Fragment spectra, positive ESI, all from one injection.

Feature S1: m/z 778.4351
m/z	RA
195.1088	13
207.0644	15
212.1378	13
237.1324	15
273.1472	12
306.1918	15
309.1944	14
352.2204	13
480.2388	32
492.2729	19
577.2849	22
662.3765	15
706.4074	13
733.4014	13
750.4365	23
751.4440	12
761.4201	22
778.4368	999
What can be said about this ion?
Losses from the precursor: CO to 750.4365. RT = 178 s

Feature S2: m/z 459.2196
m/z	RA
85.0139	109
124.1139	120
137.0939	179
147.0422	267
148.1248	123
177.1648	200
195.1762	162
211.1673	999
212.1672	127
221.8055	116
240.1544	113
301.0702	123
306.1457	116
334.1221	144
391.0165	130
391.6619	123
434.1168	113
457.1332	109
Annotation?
Tentative composition C22H35O10+. A better scan would help confirm this. Some main peaks are unassigned, so the spectrum may be mixed. RT = 195 s

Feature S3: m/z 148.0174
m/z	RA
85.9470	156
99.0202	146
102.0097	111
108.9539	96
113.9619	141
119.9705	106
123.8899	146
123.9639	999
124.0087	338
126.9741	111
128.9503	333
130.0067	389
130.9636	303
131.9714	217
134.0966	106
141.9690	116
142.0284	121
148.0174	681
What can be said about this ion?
Losses from the precursor: H2O to 130.0067. RT = 893 s

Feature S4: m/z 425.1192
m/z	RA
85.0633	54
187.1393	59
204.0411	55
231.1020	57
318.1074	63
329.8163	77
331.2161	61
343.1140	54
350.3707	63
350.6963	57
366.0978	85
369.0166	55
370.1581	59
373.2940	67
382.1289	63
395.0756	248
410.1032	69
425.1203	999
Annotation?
The ion is C21H22NaO8+. A better scan would help confirm this. RT = 317 s

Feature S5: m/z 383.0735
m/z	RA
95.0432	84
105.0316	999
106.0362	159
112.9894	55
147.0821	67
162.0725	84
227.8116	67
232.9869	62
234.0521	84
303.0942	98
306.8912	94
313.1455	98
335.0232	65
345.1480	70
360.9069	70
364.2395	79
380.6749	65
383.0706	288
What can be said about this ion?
Tentative composition C18H16NaO8+. RT = 218 s.
Peak assignments: 105.0316 C5H6NaO+; 383.0706 C18H16NaO8+ (precursor)

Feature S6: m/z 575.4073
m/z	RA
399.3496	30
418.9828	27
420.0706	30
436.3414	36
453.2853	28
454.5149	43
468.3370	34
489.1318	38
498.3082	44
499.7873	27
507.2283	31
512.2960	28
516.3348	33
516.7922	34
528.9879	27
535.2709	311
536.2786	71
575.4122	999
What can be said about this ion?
Losses from the precursor: C3H9N to 516.3348. RT = 528 s

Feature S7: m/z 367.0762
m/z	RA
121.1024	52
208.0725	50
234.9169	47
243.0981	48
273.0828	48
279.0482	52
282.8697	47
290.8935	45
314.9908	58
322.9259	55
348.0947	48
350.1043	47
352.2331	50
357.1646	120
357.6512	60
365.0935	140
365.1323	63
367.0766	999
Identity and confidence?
Tentative composition C18H16NaO7+. This ion alone may not settle the call. RT = 294 s

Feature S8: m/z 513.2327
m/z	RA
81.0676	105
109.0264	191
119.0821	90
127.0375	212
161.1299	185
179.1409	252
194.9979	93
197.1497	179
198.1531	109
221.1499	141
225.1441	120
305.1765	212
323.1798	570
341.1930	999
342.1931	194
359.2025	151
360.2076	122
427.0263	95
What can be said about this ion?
Unknown. RT = 262 s

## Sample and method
Source: Citrus sinensis
Instrument: maXis 4G
Preparation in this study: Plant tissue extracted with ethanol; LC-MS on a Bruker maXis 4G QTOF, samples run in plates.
Run details: hlb disease rating: 4; strain: Temple; genotype: rootstock: Cleopatra Mandarin; material: Roots
Dataset: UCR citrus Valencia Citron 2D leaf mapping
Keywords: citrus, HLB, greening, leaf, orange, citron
